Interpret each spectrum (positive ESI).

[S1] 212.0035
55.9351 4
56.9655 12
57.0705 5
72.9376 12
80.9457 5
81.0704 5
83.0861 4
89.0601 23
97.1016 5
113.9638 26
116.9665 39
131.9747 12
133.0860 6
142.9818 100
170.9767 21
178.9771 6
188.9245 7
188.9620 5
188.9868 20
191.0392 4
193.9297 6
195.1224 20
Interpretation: Reads as inorganic or metal-containing ion. Estimated probability 0.80. Observed at 132 s.

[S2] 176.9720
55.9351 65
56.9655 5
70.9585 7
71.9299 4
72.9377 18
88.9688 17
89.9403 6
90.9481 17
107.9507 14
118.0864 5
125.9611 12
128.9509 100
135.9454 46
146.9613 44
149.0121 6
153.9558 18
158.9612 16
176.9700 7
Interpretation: Reads as inorganic or metal-containing ion. Estimated probability 0.80. Observed at 132 s.

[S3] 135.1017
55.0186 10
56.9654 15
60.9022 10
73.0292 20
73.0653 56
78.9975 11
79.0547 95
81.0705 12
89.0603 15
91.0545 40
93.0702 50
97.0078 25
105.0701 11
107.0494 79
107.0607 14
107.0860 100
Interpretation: Ion formula C6H15O3+; adduct and structure open. Observed at 132 s.

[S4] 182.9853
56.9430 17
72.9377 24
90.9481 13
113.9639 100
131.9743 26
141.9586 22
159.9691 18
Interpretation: Reads as inorganic or metal-containing ion. Estimated probability 0.80. Observed at 133 s.

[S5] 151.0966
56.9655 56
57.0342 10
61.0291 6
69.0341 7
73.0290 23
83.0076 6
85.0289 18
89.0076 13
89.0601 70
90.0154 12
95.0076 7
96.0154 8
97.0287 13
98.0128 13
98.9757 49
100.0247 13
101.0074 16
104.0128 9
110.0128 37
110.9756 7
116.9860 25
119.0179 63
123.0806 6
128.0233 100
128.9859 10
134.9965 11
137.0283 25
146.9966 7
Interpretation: Ion formula C6H15O4+; adduct and structure open. Some main peaks are unassigned, so the spectrum may be mixed. Observed at 133 s.

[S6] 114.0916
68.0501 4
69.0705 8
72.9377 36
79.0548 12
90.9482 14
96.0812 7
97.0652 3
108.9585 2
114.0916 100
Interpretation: Likely formula C6H11NO ([M+H]+, ion C6H12NO+). Observed at 133 s.

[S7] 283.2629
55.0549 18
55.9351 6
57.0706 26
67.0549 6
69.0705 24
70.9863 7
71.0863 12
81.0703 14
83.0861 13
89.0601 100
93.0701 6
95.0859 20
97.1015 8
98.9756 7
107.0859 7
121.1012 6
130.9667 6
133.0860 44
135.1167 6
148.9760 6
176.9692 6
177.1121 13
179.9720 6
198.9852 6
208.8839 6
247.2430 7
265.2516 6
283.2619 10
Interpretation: Tentatively the lipid FA 18:1 (C18H34O2, [M+H]+). Estimated probability 0.51. Observed at 134 s.
Peaks: m/z 55.0549 C4H7+ | m/z 57.0706 C4H9+ | m/z 67.0549 C5H7+ | m/z 69.0705 C5H9+ | m/z 71.0863 C5H11+ | m/z 81.0703 C6H9+ | m/z 83.0861 C6H11+ | m/z 93.0701 C7H9+ | m/z 95.0859 C7H11+ | m/z 97.1015 C7H13+ | m/z 107.0859 C8H11+ | m/z 121.1012 C9H13+ | m/z 135.1167 C10H15+ | m/z 247.2430 C18H31+ (loss of 2 H2O) | m/z 283.2619 C18H35O2+ (precursor)

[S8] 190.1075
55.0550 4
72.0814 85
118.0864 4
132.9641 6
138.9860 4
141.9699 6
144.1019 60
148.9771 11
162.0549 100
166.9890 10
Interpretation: Ion formula C8H16NO4+; adduct and structure open. Likely class: Carboxylic acids and derivatives. Estimated probability 1.00. Observed at 134 s.
Peaks: m/z 55.0550 C4H7+ | m/z 72.0814 C4H10N+ | m/z 118.0864 C5H12NO2+ (loss of C3H4O2) | m/z 144.1019 C7H14NO2+ (loss of CH2O2)

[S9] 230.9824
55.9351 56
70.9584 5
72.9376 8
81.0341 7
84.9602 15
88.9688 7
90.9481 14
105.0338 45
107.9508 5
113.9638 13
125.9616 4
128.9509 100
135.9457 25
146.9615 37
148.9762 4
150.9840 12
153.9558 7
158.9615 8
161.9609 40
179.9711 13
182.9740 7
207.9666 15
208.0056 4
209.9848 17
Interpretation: Reads as inorganic or metal-containing ion. Estimated probability 0.80. Observed at 135 s.

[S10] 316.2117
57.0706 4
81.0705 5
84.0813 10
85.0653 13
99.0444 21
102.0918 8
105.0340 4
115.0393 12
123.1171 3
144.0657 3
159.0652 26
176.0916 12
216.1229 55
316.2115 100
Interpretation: [M+H]+ of C16H29NO5; best candidate, uncertain: COC(=O)CCC(=O)OCCN1C(C)(C)CC(O)CC1(C)C. Estimated probability 0.64. Observed at 135 s.
Candidates for C16H29NO5 [M+H]+, with the chance of each: 64% COC(=O)CCC(=O)OCCN1C(C)(C)CC(O)CC1(C)C | 6% C=C(CC(=O)OC)OOCCN1C(C)(C)CC(O)CC1(C)C | 3% COC(=O)CCC(=O)OCCN1C(C)(C)CCC(O)C1(C)C | 27% not listed
Peaks: m/z 57.0706 C4H9+ | m/z 81.0705 C6H9+ | m/z 84.0813 C5H10N+ | m/z 85.0653 C5H9O+ | m/z 99.0444 C5H7O2+ | m/z 102.0918 C5H12NO+ | m/z 105.0340 C7H5O+ | m/z 115.0393 C5H7O3+ | m/z 123.1171 C9H15+ | m/z 144.0657 C6H10NO3+ | m/z 159.0652 C7H11O4+ | m/z 176.0916 C7H14NO4+ | m/z 216.1229 C10H18NO4+ | m/z 316.2115 C16H30NO5+ (precursor)

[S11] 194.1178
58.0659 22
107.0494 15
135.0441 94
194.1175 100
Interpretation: [M]+ of C11H16NO2; a weak lead is (4-carboxyphenyl)methyl-trimethylazanium, C[N+](C)(C)Cc1ccc(C(=O)O)cc1 or something close to it. Estimated probability 0.52. Observed at 136 s.
Candidates for C11H16NO2 [M]+, with the chance of each: 48% (4-carboxyphenyl)methyl-trimethylazanium, C[N+](C)(C)Cc1ccc(C(=O)O)cc1 | 6% (3-carboxyphenyl)methyl-trimethylazanium, C[N+](C)(C)Cc1cccc(C(=O)O)c1 | 46% not listed
Peaks: m/z 58.0659 C3H8N+ | m/z 107.0494 C7H7O+ (loss of C4H9NO) | m/z 135.0441 C8H7O2+ (loss of C3H9N) | m/z 194.1175 C11H16NO2+ (precursor)

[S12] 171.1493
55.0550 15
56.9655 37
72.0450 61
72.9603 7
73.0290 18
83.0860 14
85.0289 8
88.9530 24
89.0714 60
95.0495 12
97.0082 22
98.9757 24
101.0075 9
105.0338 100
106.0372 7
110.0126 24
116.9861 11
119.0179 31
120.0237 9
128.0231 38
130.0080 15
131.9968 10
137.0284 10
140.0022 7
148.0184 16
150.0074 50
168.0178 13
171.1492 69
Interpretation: Ion formula probably C9H19N2O+. Some main peaks are unassigned, so the spectrum may be mixed. Observed at 136 s.

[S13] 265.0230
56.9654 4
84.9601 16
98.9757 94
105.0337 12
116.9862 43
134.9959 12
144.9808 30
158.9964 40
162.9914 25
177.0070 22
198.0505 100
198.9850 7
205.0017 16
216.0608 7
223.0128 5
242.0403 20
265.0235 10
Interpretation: Reads as calcium adduct ion (CaC7H13O8+). A better scan would help confirm this. Estimated probability 0.90. Observed at 137 s.

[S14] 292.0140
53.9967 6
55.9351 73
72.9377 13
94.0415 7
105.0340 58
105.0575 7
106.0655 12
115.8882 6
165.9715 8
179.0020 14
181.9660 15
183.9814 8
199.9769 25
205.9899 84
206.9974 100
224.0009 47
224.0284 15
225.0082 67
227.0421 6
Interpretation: Reads as iron adduct ion (FeC11H12N2O4+). Estimated probability 0.63. Observed at 137 s.

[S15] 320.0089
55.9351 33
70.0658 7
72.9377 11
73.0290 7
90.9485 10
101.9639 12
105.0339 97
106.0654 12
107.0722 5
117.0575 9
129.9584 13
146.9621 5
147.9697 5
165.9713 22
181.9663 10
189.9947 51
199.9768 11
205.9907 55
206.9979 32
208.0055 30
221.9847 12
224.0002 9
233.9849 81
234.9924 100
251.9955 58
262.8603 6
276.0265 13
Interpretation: Reads as iron adduct ion (FeC12H12N2O5+). Estimated probability 0.77. Observed at 137 s.

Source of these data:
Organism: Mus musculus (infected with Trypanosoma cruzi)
Mass spectrometer: Q Exactive
Preparation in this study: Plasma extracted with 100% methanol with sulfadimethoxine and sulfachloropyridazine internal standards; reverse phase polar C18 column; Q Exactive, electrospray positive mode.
Treatment: untreated
Method: polar C18, positive mode, Q Exactive
Extract: methanol (100%)
Health: chronic Chagas disease
Latitude and longitude as deposited: 35.19 N, 97.44 W
Material: blood plasma
Project: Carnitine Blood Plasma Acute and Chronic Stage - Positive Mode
